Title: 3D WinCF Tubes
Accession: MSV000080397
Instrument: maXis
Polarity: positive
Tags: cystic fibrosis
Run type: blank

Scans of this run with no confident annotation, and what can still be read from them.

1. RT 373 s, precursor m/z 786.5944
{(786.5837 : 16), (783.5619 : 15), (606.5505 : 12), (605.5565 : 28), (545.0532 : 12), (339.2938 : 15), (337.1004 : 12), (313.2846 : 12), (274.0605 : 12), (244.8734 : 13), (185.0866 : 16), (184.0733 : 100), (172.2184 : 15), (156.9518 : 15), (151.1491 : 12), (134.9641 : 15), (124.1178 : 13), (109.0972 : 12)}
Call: Tentative composition C44H85NO8P+. A better scan would help confirm this.

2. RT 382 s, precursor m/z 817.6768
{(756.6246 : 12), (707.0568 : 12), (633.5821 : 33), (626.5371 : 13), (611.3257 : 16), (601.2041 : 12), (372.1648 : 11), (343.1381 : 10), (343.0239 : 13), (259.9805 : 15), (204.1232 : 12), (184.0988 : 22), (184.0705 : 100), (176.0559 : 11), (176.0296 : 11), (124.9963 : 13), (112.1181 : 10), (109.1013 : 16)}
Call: Tentative composition C46H94N2O7P+.

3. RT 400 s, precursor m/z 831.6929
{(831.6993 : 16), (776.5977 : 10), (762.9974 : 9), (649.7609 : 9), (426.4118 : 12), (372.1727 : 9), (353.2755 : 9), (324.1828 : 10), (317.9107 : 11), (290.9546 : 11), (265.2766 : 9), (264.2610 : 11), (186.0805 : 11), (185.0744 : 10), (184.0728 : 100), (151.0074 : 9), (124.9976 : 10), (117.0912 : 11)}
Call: Tentatively the lipid SM 42:1;O3 (C47H95N2O7P, [M+H]+).
Peak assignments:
117.0912 C6H13O2+
124.9976 C4HN2O3+
353.2755 C20H37N2O3+
831.6993 C47H96N2O7P+ precursor

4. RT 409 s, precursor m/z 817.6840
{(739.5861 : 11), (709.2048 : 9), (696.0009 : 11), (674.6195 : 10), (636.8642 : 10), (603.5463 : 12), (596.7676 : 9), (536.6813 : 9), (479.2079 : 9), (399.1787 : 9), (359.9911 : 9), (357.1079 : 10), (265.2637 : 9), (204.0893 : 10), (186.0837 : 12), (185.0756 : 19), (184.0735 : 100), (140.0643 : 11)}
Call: Tentative composition C46H94N2O7P+. A better scan would help confirm this.
Peak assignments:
265.2637 C17H33N2+
603.5463 C36H76O4P+
674.6195 C40H85NO4P+

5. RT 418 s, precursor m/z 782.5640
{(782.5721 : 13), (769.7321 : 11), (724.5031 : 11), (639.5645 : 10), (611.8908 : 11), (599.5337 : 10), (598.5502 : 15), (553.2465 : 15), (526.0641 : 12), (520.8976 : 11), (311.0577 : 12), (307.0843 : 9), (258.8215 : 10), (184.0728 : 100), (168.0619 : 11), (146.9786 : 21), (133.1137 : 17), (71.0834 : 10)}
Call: Tentatively the lipid PC 36:4 (C44H80NO8P, [M+H]+). A better scan would help confirm this.

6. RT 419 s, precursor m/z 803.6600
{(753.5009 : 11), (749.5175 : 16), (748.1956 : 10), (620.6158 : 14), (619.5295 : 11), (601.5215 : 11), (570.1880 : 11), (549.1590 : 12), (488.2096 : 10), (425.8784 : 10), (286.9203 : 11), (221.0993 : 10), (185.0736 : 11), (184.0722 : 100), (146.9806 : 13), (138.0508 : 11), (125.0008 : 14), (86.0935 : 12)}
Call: Tentative composition C45H92N2O7P+.

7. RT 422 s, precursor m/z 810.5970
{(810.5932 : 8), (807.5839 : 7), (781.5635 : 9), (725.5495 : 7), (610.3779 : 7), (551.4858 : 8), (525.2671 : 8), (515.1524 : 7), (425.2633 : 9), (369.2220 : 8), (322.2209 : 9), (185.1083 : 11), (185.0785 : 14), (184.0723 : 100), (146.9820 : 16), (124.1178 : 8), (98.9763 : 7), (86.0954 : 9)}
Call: C46H85NO8P+; most likely C46H84NO8P as [M+H]+. No structure assigned.
Peak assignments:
86.0954 C5H12N+
369.2220 C27H29O+
425.2633 C20H42O7P+
725.5495 C42H78O7P+ (C4H7NO lost)
810.5932 C46H85NO8P+ precursor

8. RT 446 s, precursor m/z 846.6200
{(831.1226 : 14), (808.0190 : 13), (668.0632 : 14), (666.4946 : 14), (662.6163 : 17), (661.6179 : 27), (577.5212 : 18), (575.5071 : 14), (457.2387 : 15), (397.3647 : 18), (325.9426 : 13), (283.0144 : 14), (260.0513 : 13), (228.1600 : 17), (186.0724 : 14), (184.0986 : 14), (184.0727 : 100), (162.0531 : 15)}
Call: C46H89NO10P+; most likely C46H88NO10P as [M+H]+. No structure assigned. Likely class: Glycerophospholipids.
Peak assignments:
162.0531 C9H8NO2+
228.1600 C12H22NO3+
260.0513 C6H15NO8P+
397.3647 C25H49O3+
577.5212 C37H69O4+
661.6179 C40H86O4P+
662.6163 C39H85NO4P+

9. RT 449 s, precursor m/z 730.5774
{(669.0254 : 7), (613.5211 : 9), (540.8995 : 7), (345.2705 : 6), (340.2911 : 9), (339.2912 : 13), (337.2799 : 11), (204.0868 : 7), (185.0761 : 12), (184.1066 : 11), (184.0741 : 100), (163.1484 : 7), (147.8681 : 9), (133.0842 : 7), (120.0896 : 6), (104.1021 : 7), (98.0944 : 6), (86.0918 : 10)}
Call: Tentative composition C41H81NO7P+.
Peak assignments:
163.1484 C12H19+
613.5211 C40H69O4+

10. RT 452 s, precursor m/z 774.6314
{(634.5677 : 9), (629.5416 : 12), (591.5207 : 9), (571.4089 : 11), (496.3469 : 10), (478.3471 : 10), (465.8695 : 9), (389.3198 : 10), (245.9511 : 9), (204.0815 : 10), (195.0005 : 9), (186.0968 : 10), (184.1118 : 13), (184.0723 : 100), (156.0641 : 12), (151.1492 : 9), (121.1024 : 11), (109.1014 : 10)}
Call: Tentatively the lipid PC O-36:1 (C44H88NO7P, [M+H]+). A better scan would help confirm this.
Peak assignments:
109.1014 C8H13+
156.0641 C7H10NO3+
184.1118 C13H14N+

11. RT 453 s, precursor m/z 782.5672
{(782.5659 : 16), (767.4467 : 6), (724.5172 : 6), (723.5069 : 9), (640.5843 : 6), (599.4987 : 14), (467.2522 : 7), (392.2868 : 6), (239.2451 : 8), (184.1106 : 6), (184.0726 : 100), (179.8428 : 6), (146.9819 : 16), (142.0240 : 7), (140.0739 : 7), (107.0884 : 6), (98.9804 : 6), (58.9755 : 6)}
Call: Probably PC 36:4, C44H80NO8P, as [M+H]+.
Peak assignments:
467.2522 C25H40O6P+
599.4987 C39H67O4+
640.5843 C39H78NO5+
782.5659 C44H81NO8P+ precursor

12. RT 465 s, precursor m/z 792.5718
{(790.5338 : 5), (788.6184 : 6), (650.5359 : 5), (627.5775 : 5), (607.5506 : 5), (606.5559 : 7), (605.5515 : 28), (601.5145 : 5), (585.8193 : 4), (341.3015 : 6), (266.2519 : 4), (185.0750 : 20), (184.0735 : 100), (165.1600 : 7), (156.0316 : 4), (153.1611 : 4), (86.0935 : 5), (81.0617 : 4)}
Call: Probably PC 34:1;O2, C42H82NO10P, as [M+H]+.
Peak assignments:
341.3015 C21H41O3+
601.5145 C39H69O4+
605.5515 C39H73O4+
650.5359 C39H72NO6+

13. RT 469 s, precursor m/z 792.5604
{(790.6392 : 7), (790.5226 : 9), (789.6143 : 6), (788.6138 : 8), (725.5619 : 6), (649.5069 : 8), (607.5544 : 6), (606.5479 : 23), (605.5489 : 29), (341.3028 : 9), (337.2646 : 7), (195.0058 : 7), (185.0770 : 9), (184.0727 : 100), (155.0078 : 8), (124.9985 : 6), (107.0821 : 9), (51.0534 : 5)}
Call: Tentative composition C45H79NO8P+.
Peak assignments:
124.9985 C2H6O4P+
341.3028 C21H41O3+
605.5489 C39H73O4+

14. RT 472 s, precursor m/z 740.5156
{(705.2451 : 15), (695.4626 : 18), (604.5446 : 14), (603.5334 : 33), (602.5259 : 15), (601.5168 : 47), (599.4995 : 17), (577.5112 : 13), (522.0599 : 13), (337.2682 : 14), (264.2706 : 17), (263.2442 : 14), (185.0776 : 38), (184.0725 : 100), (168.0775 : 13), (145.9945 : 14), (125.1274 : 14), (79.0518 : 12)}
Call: Tentative composition C41H75NO8P+. A better scan would help confirm this.

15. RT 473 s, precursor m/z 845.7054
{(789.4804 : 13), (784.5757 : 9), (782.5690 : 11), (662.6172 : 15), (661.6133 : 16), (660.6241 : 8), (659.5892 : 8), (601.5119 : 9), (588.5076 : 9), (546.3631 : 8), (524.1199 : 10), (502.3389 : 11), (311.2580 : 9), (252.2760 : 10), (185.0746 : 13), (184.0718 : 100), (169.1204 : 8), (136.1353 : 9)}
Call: Tentatively the lipid PC O-40:2 (C48H94NO7P, [M+NH4]+). A better scan would help confirm this.
Peak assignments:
169.1204 C10H17O2+
588.5076 C34H71NO4P+
660.6241 C43H82NO3+
661.6133 C43H81O4+

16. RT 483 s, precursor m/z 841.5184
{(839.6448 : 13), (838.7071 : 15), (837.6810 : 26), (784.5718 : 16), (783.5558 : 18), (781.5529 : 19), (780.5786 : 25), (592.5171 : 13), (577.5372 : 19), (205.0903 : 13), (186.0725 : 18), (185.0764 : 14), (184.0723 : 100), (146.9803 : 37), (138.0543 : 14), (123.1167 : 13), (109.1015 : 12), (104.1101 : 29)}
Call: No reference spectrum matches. No formula scored well. Fragments with one fitting formula: 123.1167 C9H15+, 109.1015 C8H13+.

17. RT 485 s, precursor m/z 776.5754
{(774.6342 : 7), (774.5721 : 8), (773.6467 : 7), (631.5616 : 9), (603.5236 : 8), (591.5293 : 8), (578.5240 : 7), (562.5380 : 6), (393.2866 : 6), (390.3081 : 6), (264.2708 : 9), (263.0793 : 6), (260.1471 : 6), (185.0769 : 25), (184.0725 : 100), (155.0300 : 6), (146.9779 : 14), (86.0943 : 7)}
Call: Tentative composition C42H83NO9P+. A better scan would help confirm this.
Peak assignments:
260.1471 C12H22NO5+
631.5616 C41H75O4+

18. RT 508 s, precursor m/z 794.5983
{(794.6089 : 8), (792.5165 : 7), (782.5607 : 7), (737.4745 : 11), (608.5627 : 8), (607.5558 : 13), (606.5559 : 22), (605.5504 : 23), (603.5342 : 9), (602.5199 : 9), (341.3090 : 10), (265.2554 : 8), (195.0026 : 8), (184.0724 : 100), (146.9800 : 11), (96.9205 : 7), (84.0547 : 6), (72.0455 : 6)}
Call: Tentatively the lipid PC O-38:5 (C46H84NO7P, [M+H]+). A better scan would help confirm this.
Peak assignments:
72.0455 C3H6NO+
602.5199 C35H73NO4P+
603.5342 C39H71O4+
605.5504 C39H73O4+
794.6089 C46H85NO7P+ precursor

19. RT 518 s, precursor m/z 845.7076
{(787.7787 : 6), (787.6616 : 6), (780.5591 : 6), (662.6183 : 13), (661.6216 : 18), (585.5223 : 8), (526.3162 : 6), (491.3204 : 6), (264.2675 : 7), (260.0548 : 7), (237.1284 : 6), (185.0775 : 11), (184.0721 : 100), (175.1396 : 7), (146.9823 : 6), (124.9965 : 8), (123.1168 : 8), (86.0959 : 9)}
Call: Probably PC O-40:2, C48H94NO7P, as [M+NH4]+.
Peak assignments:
86.0959 C5H12N+
123.1168 C9H15+
124.9965 C4HN2O3+
146.9823 C4H4O4P+
237.1284 C17H17O+
264.2675 C18H34N+
491.3204 C24H48N2O6P+

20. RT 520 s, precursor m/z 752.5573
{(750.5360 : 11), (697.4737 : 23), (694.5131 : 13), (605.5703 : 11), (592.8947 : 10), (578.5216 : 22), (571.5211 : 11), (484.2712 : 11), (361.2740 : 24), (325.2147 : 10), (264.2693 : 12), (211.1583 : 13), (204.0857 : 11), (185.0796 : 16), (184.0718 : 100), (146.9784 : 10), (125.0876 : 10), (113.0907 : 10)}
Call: Tentative composition C43H79NO7P+.
Peak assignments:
264.2693 C18H34N+
361.2740 C23H37O3+
578.5216 C33H73NO4P+
694.5131 C40H73NO6P+ (C3H6O lost)

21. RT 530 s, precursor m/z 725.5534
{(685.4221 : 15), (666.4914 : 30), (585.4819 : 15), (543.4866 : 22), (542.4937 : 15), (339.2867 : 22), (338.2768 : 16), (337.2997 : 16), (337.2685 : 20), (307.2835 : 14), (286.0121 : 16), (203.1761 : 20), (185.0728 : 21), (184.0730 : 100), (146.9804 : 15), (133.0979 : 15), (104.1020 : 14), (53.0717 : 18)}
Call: Tentative composition C41H78N2O6P+. A better scan would help confirm this.

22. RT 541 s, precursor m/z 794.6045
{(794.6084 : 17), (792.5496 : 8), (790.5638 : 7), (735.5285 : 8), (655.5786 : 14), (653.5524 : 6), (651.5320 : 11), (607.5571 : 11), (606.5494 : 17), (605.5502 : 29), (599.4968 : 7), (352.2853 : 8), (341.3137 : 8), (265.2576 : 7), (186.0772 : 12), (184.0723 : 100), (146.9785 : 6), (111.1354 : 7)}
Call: C46H85NO7P+; most likely C46H84NO7P as [M+H]+. No structure assigned.
Peak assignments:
352.2853 C21H38NO3+
605.5502 C39H73O4+
653.5524 C43H73O4+
655.5786 C40H80O4P+
735.5285 C43H76O7P+ (C3H9N lost)
794.6084 C46H85NO7P+ precursor

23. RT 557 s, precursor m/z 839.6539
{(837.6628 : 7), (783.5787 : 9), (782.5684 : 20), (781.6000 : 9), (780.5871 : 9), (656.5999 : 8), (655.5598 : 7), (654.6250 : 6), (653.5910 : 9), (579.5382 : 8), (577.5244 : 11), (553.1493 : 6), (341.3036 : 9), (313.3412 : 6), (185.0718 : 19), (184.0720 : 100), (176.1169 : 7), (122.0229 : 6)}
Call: Tentative composition C46H93N2NaO7P+. This ion alone may not settle the call.
Peak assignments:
122.0229 C6H4NO2+
780.5871 C43H84NNaO7P+ (C3H9N lost)
781.6000 C44H87NaO7P+ (C2H6N2 lost)

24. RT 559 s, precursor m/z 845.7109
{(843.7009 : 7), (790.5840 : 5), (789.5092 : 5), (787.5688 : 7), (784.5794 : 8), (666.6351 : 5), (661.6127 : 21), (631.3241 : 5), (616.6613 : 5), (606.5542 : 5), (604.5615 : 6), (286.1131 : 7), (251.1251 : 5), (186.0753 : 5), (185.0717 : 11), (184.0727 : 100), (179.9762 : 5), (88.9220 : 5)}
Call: C48H98N2O7P+; most likely C48H94NO7P as [M+NH4]+. No structure assigned.
Peak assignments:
604.5615 C39H74NO3+
606.5542 C35H77NO4P+
661.6127 C43H81O4+
666.6351 C42H84NO4+

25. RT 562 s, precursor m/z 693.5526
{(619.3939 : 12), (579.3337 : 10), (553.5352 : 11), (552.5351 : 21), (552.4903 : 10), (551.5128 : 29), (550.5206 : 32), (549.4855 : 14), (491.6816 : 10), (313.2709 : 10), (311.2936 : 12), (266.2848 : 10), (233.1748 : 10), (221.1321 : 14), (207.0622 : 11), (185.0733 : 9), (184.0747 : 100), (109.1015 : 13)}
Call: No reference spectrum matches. Tentative formulas, best first: C37H78N2O7P+, score 0.14. Precursor loses C2H8NO4P to 552.5351. Fragments with one fitting formula: 109.1015 C8H13+.
